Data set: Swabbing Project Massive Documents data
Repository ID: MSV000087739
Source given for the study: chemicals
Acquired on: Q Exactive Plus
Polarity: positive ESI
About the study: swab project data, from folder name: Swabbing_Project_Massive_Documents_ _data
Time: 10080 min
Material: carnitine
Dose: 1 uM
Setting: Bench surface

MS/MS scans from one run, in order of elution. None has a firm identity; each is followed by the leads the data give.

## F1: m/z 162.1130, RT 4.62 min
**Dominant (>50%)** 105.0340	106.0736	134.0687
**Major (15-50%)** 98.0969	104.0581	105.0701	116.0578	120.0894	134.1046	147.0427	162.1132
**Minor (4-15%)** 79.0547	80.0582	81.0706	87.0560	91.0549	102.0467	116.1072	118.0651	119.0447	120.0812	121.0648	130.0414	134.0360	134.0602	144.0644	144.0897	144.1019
Ion formula C7H16NO3+; adduct and structure open. A better scan would help confirm this. Some main peaks are unassigned, so the spectrum may be mixed.

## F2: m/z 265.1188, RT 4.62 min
**Dominant (>50%)** 81.0704 [C6H9+]	93.0704 [C7H9+]	95.0497 [C6H7O+]	95.0860 [C7H11+]	99.0445 [C5H7O2+]	105.0703 [C8H9+]	107.0859 [C8H11+]	119.0858 [C9H11+]	121.1012 [C9H13+]	135.0807 [C9H11O+]	145.0649 [C10H9O+]	147.0805 [C10H11O+]	161.0962 [C11H13O+]	167.0704 [C9H11O3+]	173.0599 [C11H9O2+]	205.0860 [C12H13O3+]	207.1017 [C12H15O3+]	247.1326
**Major (15-50%)** 67.0549 [C5H7+]	91.0548 [C7H7+]	109.0651 [C7H9O+]	117.0702 [C9H9+]	123.0807 [C8H11O+]	145.1014 [C11H13+]	187.1115	189.0914 [C12H13O2+]	205.1224	247.1691
Ion formula probably C13H17N2O4+.

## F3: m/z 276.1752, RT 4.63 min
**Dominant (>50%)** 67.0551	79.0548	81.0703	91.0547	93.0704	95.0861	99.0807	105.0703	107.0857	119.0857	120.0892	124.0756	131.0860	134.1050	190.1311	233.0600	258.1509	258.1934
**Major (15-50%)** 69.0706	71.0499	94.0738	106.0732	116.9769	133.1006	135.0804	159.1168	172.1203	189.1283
Ion formula C20H22N+; adduct and structure open. A better scan would help confirm this.

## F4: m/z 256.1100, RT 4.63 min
**Dominant (>50%)** 69.0706 [C5H9+]	71.0498 [C4H7O+]	95.0861 [C7H11+]	98.0603 [C5H8NO+]	155.1431 [C10H19O+]	163.0757 [C10H11O2+]	238.2165
**Major (15-50%)** 55.0551 [C4H7+]	57.0343 [C3H5O+]	57.0707 [C4H9+]	58.0659 [C3H8N+]	59.0501 [C3H7O+]	67.0550 [C5H7+]	79.0548 [C6H7+]	81.0705 [C6H9+]	83.0861 [C6H11+]	93.0702 [C7H9+]	97.1017 [C7H13+]	100.0762 [C5H10NO+]	105.0339 [C7H5O+]	107.0860 [C8H11+]	109.1017 [C8H13+]	112.0760 [C6H10NO+]	116.0708 [C5H10NO2+]	213.0553 [C10H12ClNO2+•]	238.1152	238.1514	241.0494
Likely formula C13H18ClNO2 ([M+H]+, ion C13H19ClNO2+). A better scan would help confirm this.

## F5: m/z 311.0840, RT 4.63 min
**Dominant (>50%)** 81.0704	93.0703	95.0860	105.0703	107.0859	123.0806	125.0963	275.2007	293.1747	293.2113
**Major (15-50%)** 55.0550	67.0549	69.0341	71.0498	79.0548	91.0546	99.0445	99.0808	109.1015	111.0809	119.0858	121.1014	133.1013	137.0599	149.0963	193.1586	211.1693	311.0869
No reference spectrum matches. No confident formula. Fragments with one fitting formula: 119.0858 C9H11+, 109.1015 C8H13+, 107.0859 C8H11+, 105.0703 C8H9+, 95.0860 C7H11+, 93.0703 C7H9+, 91.0546 C7H7+, 81.0704 C6H9+, 79.0548 C6H7+, 71.0498 C4H7O+, 69.0341 C4H5O+, 67.0549 C5H7+, 55.0550 C4H7+. Commonly read as 91.0546 (benzyl or tropylium), though other structures fit.

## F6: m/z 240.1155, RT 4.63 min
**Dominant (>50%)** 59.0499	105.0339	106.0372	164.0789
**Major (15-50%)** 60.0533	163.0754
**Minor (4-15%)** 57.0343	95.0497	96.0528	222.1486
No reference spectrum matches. No confident formula. Fragments with one fitting formula: 95.0497 C6H7O+, 59.0499 C3H7O+.

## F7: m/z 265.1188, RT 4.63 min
**Dominant (>50%)** 99.0445 [C5H7O2+]	207.1017 [C12H15O3+]
**Major (15-50%)** 67.0549 [C5H7+]	71.0498 [C4H7O+]	79.0549 [C6H7+ (*c1ccccc1)]	81.0705 [C6H9+]	91.0549 [C7H7+ benzyl/tropylium]	93.0703 [C7H9+ (*Cc1ccccc1)]	95.0497 [C6H7O+]	95.0860 [C7H11+]	105.0703 [C8H9+]	107.0859 [C8H11+]	109.0652 [C7H9O+]	119.0858 [C9H11+]	121.1014 [C9H13+]	123.0807 [C8H11O+]	135.0807 [C9H11O+]	145.0649 [C10H9O+]	145.1011 [C11H13+]	147.0806 [C10H11O+]	161.0963 [C11H13O+]	167.0705 [C9H11O3+]	173.0598 [C11H9O2+]	189.0911 [C12H13O2+]	205.0861 [C12H13O3+]	205.1222	217.0860	247.1328
[M+H]+ of C13H16N2O4, probably Phenylacetylglutamine, NC(=O)CCC(NC(=O)Cc1ccccc1)C(=O)O. Likely class: Carboxylic acids and derivatives. A better scan would help confirm this.
Candidates for C13H16N2O4 [M+H]+, with the chance of each: Phenylacetylglutamine, NC(=O)CCC(NC(=O)Cc1ccccc1)C(=O)O: 0.73; something else: 0.27

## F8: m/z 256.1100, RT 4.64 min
**Dominant (>50%)** 55.0550 [C4H7+]	57.0706 [C4H9+]	69.0704 [C5H9+]	71.0497 [C4H7O+]	81.0704 [C6H9+]	83.0861 [C6H11+]	95.0860 [C7H11+]	98.0605 [C5H8NO+]	105.0340 [C7H5O+]	109.1015 [C8H13+]	155.1432 [C10H19O+]	213.0547 [C10H12ClNO2+•]	238.1518	238.2171
**Major (15-50%)** 57.0342 [C3H5O+]	58.0659 [C3H8N+]	67.0551 [C5H7+]	71.0861 [C5H11+]	79.0548 [C6H7+]	83.0492 [C5H7O+]	93.0703 [C7H9+]	97.1016 [C7H13+]	99.0809 [C6H11O+]	123.0808 [C8H11O+]	163.0754 [C10H11O2+]	185.0598 [C9H12ClNO+•]	220.1418	241.0490
Likely formula C13H18ClNO2 ([M+H]+, ion C13H19ClNO2+). A better scan would help confirm this.
